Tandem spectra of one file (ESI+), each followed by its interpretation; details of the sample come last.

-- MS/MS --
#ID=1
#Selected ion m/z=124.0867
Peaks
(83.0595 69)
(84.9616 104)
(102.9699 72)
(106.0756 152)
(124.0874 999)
Ion formula probably C6H10N3+. Retention time: 373 s.

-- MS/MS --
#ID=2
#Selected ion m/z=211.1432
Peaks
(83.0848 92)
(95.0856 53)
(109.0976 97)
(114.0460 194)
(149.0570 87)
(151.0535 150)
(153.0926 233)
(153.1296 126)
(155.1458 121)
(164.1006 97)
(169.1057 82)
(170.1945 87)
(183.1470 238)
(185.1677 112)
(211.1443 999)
Composition C11H19N2O2+; not identified further. This scan alone may not settle the call. Retention time: 542 s.

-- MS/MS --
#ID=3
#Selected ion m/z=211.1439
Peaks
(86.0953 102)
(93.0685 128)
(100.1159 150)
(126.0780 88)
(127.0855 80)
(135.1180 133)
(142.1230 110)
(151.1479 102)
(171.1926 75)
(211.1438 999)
Ion formula probably C11H19N2O2+. Retention time: 508 s.
Chance of each structure for C11H18N2O2 [M+H]+: 1-adamantyl N-aminocarbamate, NNC(=O)OC12CC3CC(CC(C3)C1)C2 (0.20); something else (0.80)
Peaks: 211.1438: C11H19N2O2+ (precursor); 142.1230: C8H16NO+ (C3H3NO lost); 127.0855: C6H11N2O+ (C5H8O lost); 93.0685: C7H9+; 86.0953: C5H12N+

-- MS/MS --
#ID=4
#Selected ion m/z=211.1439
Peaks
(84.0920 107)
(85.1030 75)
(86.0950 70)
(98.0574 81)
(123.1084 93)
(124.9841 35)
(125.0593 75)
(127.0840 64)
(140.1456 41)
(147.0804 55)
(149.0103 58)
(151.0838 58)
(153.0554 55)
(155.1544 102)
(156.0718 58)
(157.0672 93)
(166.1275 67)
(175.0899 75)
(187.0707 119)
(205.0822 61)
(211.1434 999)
Ion C11H19N2O2+, likely [M+H]+ of C11H18N2O2; structure open. Retention time: 330 s.

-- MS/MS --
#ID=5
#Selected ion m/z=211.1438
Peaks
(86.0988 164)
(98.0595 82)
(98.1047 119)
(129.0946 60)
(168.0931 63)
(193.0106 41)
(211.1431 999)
Ion formula probably C11H19N2O2+. Retention time: 478 s.

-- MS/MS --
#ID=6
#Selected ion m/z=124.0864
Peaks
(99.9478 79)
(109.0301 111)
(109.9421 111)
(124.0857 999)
Ion formula probably C6H10N3+. Retention time: 342 s.

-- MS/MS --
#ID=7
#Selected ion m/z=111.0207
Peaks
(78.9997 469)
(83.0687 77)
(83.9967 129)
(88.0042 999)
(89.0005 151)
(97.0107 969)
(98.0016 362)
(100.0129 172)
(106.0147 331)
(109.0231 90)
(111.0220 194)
Ion formula probably C2H8O3P+. This scan alone may not settle the call. Some main peaks are unassigned, so the spectrum may be mixed. Retention time: 513 s.

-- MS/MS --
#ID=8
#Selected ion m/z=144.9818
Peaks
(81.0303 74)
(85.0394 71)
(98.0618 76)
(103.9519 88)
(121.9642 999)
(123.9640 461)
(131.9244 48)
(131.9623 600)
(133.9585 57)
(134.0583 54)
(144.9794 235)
Likely inorganic or metal-containing ion. Retention time: 554 s.

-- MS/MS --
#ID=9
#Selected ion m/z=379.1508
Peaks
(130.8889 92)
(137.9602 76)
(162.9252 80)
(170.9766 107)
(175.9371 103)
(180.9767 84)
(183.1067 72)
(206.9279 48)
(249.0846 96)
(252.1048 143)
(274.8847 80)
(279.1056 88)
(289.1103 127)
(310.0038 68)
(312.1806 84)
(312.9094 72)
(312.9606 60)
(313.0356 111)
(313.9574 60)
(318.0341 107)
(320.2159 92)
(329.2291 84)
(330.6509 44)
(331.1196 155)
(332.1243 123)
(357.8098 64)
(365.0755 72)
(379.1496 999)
Ion formula probably C21H24NaO5+. This scan alone may not settle the call. Retention time: 252 s.

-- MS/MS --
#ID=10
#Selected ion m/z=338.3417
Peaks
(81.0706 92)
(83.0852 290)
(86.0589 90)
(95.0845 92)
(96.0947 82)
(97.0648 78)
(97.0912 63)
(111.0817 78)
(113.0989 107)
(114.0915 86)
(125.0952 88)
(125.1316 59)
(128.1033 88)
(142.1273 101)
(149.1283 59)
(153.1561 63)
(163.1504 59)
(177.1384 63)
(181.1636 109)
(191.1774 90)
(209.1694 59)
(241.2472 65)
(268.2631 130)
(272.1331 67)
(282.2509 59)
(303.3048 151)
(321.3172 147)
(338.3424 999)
Composition C22H44NO+; not identified further. Retention time: 465 s.

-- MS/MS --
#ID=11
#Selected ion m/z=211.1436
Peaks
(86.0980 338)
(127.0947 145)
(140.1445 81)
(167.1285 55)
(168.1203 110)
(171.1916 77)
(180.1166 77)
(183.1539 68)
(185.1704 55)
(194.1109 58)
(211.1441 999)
Ion formula probably C11H19N2O2+. Retention time: 445 s.

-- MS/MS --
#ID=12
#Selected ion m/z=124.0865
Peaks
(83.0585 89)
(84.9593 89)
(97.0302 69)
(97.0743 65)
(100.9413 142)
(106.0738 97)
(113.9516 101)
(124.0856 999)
Ion formula probably C6H10N3+. This scan alone may not settle the call. Retention time: 316 s.

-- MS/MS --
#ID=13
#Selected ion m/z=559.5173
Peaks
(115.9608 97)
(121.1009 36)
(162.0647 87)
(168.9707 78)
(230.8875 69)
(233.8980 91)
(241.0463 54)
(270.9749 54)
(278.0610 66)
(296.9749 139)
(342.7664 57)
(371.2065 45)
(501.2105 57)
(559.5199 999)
Ion formula probably C34H68N2NaO2+. Another ion of the same compound would help confirm this. Retention time: 454 s.

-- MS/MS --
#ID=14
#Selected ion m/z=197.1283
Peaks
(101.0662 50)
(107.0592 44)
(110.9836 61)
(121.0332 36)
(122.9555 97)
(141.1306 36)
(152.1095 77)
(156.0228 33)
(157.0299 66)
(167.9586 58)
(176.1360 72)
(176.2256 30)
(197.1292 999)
Ion C10H17N2O2+, likely [M+H]+ of C10H16N2O2; structure open. Retention time: 238 s.

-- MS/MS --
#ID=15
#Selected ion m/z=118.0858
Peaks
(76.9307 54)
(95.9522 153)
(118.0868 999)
Ion formula probably C5H12NO2+. This scan alone may not settle the call. Retention time: 389 s.

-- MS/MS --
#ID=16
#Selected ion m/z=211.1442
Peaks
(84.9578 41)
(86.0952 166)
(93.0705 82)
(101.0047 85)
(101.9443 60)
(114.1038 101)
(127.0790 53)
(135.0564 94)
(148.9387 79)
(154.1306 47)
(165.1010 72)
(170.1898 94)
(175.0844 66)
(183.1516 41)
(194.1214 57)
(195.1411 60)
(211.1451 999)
Ion C11H19N2O2+, likely [M+H]+ of C11H18N2O2; structure open. Retention time: 356 s.

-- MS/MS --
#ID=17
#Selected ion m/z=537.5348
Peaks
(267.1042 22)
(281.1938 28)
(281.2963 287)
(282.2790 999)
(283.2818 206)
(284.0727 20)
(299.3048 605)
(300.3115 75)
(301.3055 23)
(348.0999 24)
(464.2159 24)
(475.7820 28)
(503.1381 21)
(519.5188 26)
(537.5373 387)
Tentatively N-[2-(hexadecanoylamino)ethyl]hexadecanamide, CCCCCCCCCCCCCCCC(=O)NCCNC(=O)CCCCCCCCCCCCCCC or a related isomer (C34H68N2O2, [M+H]+). Likely class: Fatty Acyls. Retention time: 448 s.
Chance of each structure for C34H68N2O2 [M+H]+: N-[2-(hexadecanoylamino)ethyl]hexadecanamide, CCCCCCCCCCCCCCCC(=O)NCCNC(=O)CCCCCCCCCCCCCCC (0.66); something else (0.34)
Peaks: 537.5373: C34H69N2O2+ (precursor); 299.3048: C18H39N2O+; 282.2790: C18H36NO+; 281.2963: C18H37N2+

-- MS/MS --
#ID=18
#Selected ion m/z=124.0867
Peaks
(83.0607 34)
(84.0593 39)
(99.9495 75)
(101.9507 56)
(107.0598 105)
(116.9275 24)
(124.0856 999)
Composition C6H10N3+; not identified further. Retention time: 467 s.

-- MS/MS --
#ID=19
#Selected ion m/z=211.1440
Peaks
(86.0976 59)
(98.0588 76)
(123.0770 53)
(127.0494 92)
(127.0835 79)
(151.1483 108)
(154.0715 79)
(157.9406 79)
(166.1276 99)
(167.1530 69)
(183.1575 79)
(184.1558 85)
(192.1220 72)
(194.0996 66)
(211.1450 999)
Ion C11H19N2O2+, likely [M+H]+ of C11H18N2O2; structure open. Retention time: 414 s.

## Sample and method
Species named by the depositors: Homo sapiens
Acquired on: maXis
Sample metadata: medium: brain heart infusion broth; extract: SPE, 100% methanol elution; setting: aerobic; material: culture supernatant; method: C18 reverse phase, positive ESI, maXis Impact HD; strain: Streptococcus gallolyticus TX20005
Study: HMP cultures full set
Keywords: bacteria, cultures, gut
Accession: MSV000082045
